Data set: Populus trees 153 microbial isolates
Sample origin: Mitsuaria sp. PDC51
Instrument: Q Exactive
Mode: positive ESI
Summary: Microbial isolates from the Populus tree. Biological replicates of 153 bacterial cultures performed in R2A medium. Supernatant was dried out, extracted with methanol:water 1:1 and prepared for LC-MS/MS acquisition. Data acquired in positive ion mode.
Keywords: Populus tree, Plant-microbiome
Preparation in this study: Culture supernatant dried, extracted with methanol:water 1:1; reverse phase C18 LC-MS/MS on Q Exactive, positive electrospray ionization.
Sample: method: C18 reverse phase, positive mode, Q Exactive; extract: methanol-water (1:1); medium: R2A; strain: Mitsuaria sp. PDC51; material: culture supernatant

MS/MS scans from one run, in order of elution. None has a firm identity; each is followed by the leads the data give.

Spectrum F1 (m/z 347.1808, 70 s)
102.0550	22	C4H8NO2+
110.0714	32
116.0706	29	C5H10NO2+
120.0809	31
129.1023	100
130.0499	24	C5H8NO3+
132.1020	39	C6H14NO2+
136.0619	32
136.0757	48
137.0793	25
143.1179	21	C7H15N2O+
166.0866	27	C9H12NO2+
171.0767	26	C7H11N2O3+
173.1286	29	C8H17N2O2+
175.1191	22
185.1653	29	C10H21N2O+
189.0871	51	C7H13N2O4+
201.1234	57	C9H17N2O3+
210.0762	46
217.0820	41	C8H13N2O5+
229.1183	30	C10H17N2O4+
229.1549	34	C11H21N2O3+
249.1603	31	C14H21N2O2+ loss of CH6O5
281.1497	90	C14H21N2O4+ loss of CH6O3
311.1604	21	C15H23N2O5+ loss of 2 H2O
329.1133	23
329.1696	24
330.1185	48
Likely formula C15H26N2O7 ([M+H]+, ion C15H27N2O7+). A better scan would help confirm this.

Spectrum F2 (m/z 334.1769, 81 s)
102.0550	5	C4H8NO2+
110.0714	6	C5H8N3+
116.0707	2
120.0809	30
129.1023	14
130.0500	3
130.0864	3
132.1021	3
136.0758	5
147.1128	2
169.1336	2
175.1191	2
182.0815	5	C9H12NO3+
187.1443	6	C9H19N2O2+
196.0609	3
203.1027	3
215.1394	3
217.1339	100	C13H17N2O+
218.1373	9
237.1237	39	C12H17N2O3+ loss of C5H7NO
238.1275	2
245.1288	32	C14H17N2O2+ loss of C3H7NO2
246.1323	2
247.1081	5	C13H15N2O3+ loss of C4H9NO
269.1495	4	C13H21N2O4+ loss of C4H3N
288.1078	2
293.1133	2
334.1752	11	C17H24N3O4+ (precursor)
Tentatively Pro-Phe-Ala, CC(NC(=O)C(Cc1ccccc1)NC(=O)C1CCCN1)C(=O)O or a related isomer (C17H23N3O4, [M+H]+). Likely class: Polypeptides.
Ranked candidates for C17H23N3O4 [M+H]+: 0.34 Pro-Phe-Ala, CC(NC(=O)C(Cc1ccccc1)NC(=O)C1CCCN1)C(=O)O; 0.66 something else

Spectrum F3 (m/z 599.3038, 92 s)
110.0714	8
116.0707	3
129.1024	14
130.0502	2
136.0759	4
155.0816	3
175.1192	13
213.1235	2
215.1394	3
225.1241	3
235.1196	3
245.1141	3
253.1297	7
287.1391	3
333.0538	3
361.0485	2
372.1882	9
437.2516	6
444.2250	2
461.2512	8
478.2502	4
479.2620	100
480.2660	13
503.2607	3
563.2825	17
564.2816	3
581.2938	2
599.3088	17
Precursor loses 2 H2O to 563.2825. Low-mass fragments fit 110.0714 C5H8N3+. Ranked ion formulas (unconfirmed): C26H43N6O10+ (score 0.13, explains 97%). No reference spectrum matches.

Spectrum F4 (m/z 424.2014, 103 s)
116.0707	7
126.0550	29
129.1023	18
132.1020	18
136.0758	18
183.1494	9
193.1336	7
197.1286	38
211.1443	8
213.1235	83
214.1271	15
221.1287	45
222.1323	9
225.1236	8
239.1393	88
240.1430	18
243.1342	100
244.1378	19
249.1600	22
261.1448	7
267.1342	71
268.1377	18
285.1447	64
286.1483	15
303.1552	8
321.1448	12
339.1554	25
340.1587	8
Low-mass fragments fit 132.1020 C6H14NO2+, 126.0550 C6H8NO2+, 116.0707 C5H10NO2+. Formula: undetermined. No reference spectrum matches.

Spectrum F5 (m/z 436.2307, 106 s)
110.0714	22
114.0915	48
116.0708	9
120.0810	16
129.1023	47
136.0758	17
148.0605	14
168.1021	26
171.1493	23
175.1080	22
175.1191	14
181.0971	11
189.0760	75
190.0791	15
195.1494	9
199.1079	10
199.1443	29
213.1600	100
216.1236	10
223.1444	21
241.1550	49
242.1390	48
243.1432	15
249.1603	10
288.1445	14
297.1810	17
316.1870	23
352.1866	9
Low-mass fragments fit 171.1493 C9H19N2O+, 148.0605 C5H10NO4+, 116.0708 C5H10NO2+, 114.0915 C6H12NO+, 110.0714 C5H8N3+. Possible markers: 110.0714 (histidine immonium). Formula: undetermined. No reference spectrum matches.

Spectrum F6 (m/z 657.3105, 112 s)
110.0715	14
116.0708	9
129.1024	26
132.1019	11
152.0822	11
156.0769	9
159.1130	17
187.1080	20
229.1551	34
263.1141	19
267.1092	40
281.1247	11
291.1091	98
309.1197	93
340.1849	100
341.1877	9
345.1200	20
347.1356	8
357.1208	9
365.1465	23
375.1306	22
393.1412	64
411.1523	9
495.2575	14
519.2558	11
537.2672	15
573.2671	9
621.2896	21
Precursor loses 2 H2O to 621.2896, C6H10O5 to 495.2575. Low-mass fragments fit 159.1130 C7H15N2O2+, 156.0769 C6H10N3O2+, 152.0822 C7H10N3O+, 132.1019 C6H14NO2+, 116.0708 C5H10NO2+, 110.0715 C5H8N3+. Formula: undetermined. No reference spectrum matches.

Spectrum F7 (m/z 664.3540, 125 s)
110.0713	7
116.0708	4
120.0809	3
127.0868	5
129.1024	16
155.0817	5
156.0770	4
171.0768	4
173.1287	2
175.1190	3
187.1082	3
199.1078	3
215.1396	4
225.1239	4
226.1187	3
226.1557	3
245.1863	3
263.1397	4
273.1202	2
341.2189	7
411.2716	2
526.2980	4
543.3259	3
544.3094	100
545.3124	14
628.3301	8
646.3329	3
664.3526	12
Low-mass fragments fit 110.0713 C5H8N3+. Formula: undetermined. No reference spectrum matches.

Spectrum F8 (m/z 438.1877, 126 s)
110.0714	11	C5H8N3+
116.0707	7	C5H10NO2+
120.0809	17
129.1024	28
130.0501	5	C5H8NO3+
130.0653	7	C9H8N+
130.0865	4	C6H12NO2+
136.0759	14
141.0660	7	C6H9N2O2+
148.0606	5	C5H10NO4+
156.0763	4	C6H10N3O2+
159.0919	4	C10H11N2+
166.0865	7	C9H12NO2+
175.1193	4
188.0708	45	C11H10NO2+
189.0758	11
205.0975	100	C11H13N2O2+
206.1010	8
247.1083	9	C13H15N2O3+
254.1291	6	C15H16N3O+
272.1396	25	C15H18N3O2+
276.1346	36	C14H18N3O3+
277.1390	5
283.1075	4
300.1346	8	C16H18N3O3+
318.1454	58	C16H20N3O4+
319.1488	7
354.1453	26	C19H20N3O4+ loss of CH8O4
Likely formula C20H27N3O8 ([M+H]+, ion C20H28N3O8+). A better scan would help confirm this.

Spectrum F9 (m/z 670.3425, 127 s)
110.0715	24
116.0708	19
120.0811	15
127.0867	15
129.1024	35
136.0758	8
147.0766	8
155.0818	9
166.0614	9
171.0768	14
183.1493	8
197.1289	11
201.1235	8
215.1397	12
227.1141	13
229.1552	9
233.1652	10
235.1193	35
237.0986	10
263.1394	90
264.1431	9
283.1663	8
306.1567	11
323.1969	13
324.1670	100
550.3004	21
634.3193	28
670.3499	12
Low-mass fragments fit 171.0768 C7H11N2O3+, 155.0818 C7H11N2O2+, 147.0766 C5H11N2O3+, 127.0867 C6H11N2O+, 116.0708 C5H10NO2+, 110.0715 C5H8N3+. Possible markers: 110.0715 (histidine immonium). Formula: undetermined. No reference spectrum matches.

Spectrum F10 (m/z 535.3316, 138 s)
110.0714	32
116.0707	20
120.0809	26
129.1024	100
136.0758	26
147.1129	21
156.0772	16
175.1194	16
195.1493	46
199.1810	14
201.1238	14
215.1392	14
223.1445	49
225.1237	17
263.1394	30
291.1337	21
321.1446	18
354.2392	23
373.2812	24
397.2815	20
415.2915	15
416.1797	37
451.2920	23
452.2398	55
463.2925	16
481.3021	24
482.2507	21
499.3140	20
Low-mass fragments fit 156.0772 C6H10N3O2+, 147.1129 C6H15N2O2+, 116.0707 C5H10NO2+, 110.0714 C5H8N3+. Possible markers: 110.0714 (histidine immonium). Formula: undetermined. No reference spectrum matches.

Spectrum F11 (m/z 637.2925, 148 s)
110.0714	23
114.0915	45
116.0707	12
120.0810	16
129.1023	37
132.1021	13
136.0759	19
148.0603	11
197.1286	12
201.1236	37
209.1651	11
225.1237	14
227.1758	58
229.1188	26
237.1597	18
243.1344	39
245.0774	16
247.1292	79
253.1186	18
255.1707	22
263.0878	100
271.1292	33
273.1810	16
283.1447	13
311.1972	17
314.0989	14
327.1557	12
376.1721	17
Low-mass fragments fit 132.1021 C6H14NO2+, 116.0707 C5H10NO2+, 114.0915 C6H12NO+, 110.0714 C5H8N3+. Possible markers: 110.0714 (histidine immonium). Formula: undetermined. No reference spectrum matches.

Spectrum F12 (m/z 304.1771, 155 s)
110.0714	6	C5H8N3+
112.0870	10	C5H10N3+
113.0710	6	C5H9N2O+
120.0809	7
126.0551	3
129.1023	4
132.1020	10	C6H14NO2+
140.0819	3
143.1180	4	C7H15N2O+
154.0499	3
156.0770	6	C6H10N3O2+
157.1086	22	C6H13N4O+
172.0606	3
188.0707	5	C11H10NO2+
201.1388	2
205.0975	4	C11H13N2O2+ loss of C4H9N3
217.1338	14	C13H17N2O+ loss of C2H5N3O
239.1394	4
242.1292	2
245.1287	11	C14H17N2O2+ loss of CH5N3
257.1863	7
259.1557	21	C14H19N4O+ loss of CH3NO
263.1393	14
276.1822	100	C14H22N5O+ loss of CO
277.1857	6
287.1509	7	C15H19N4O2+ loss of NH3
304.1773	26	C15H22N5O2+ (precursor)
Tentatively N=C(N)NCCCC1NC(=O)C(Cc2ccccc2)NC1=O or a related isomer (C15H21N5O2, [M+H]+).
Ranked candidates for C15H21N5O2 [M+H]+: 0.57 N=C(N)NCCCC1NC(=O)C(Cc2ccccc2)NC1=O; 0.43 something else

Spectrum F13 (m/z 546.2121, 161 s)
102.0550	7	C4H8NO2+
110.0714	13	C5H8N3+
118.0863	8	C5H12NO2+
120.0809	33
129.1023	22
132.1019	7	C6H14NO2+
136.0758	9
150.0586	27	C5H12NO2S+
173.0923	12	C7H13N2O3+
189.0761	9	C8H13O5+
197.1289	6	C10H17N2O2+
201.1238	7	C9H17N2O3+
207.1131	100	C11H15N2O2+
208.1169	6
212.0920	18	C10H14NO4+
229.1550	7	C11H21N2O3+
231.1131	44	C13H15N2O2+
235.1081	40	C12H15N2O3+
249.1237	88	C13H17N2O3+
250.1273	7
259.1081	23	C14H15N2O3+
277.1185	19	C14H17N2O4+
285.1236	15	C16H17N2O3+
286.1289	20	C13H20NO6+
297.1268	23
313.1183	9
315.1342	10	C17H19N2O4+
333.1450	16	C17H21N2O5+
Likely formula C23H35N3O10S ([M+H]+, ion C23H36N3O10S+).

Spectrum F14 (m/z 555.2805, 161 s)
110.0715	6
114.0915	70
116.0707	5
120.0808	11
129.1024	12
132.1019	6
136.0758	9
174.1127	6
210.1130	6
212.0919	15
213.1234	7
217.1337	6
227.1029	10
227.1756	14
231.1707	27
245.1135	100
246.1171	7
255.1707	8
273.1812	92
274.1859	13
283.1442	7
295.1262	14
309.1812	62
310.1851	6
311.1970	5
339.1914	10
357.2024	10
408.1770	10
Low-mass fragments fit 174.1127 C8H16NO3+, 132.1019 C6H14NO2+, 114.0915 C6H12NO+, 110.0715 C5H8N3+. Formula: undetermined. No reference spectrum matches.

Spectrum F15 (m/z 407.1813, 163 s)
110.0714	6
120.0809	19
128.1070	13	C7H14NO+
129.1024	21
131.1180	27	C6H15N2O+
136.0758	10
166.0865	16	C9H12NO2+
182.0814	11	C9H12NO3+
196.0971	7	C10H14NO3+
199.1807	100
208.1335	11	C12H18NO2+
215.1395	9	C10H19N2O3+
224.0917	7	C11H14NO4+
225.1237	20	C11H17N2O3+
227.1757	23	C12H23N2O2+
233.1652	6	C14H21N2O+
241.1913	19
242.1501	28
252.1234	14	C13H18NO4+
269.1864	7
276.1346	17
277.1187	14	C14H17N2O4+
295.1653	10	C15H23N2O4+
298.1290	8	C14H20NO6+
326.1604	10	C16H24NO6+ loss of C4H3NO
328.1760	18
354.1550	8	C17H24NO7+ loss of C3H3N
389.1713	39	C20H25N2O6+ loss of H2O
Tentative composition C20H27N2O7+.

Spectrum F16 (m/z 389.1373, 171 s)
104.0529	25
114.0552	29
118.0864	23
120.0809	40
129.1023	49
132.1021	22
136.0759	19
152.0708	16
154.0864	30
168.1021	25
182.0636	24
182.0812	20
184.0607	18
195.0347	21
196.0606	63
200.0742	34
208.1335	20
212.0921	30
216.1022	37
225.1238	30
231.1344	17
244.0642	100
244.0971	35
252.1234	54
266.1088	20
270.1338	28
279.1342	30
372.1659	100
Low-mass fragments fit 154.0864 C8H12NO2+, 152.0708 C8H10NO2+, 132.1021 C6H14NO2+, 118.0864 C5H12NO2+, 114.0552 C5H8NO2+. Formula: undetermined. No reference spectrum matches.

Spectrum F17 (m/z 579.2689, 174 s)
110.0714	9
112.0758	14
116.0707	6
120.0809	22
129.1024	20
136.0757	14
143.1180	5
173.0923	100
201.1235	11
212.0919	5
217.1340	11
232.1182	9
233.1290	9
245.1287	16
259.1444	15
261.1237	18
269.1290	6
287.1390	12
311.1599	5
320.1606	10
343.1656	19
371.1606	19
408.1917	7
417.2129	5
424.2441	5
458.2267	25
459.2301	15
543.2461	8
Low-mass fragments fit 173.0923 C7H13N2O3+, 116.0707 C5H10NO2+, 112.0758 C6H10NO+, 110.0714 C5H8N3+. Formula: undetermined. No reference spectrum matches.

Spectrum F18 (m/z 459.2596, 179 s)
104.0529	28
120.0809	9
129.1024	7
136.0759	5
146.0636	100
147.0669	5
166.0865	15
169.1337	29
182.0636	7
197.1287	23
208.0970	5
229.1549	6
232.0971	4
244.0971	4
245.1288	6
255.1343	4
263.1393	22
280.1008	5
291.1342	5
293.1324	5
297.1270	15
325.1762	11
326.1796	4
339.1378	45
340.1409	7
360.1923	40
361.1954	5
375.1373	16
Tentative composition C24H35N4O5+. A better scan would help confirm this. Some main peaks are unassigned, so the spectrum may be mixed.

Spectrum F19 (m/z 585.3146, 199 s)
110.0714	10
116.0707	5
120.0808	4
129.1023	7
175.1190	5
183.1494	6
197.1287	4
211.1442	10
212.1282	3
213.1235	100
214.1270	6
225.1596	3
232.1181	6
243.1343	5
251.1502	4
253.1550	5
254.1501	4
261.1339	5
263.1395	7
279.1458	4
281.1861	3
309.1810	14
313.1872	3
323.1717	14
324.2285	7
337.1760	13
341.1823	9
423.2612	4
Low-mass fragments fit 110.0714 C5H8N3+. Formula: undetermined. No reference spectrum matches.
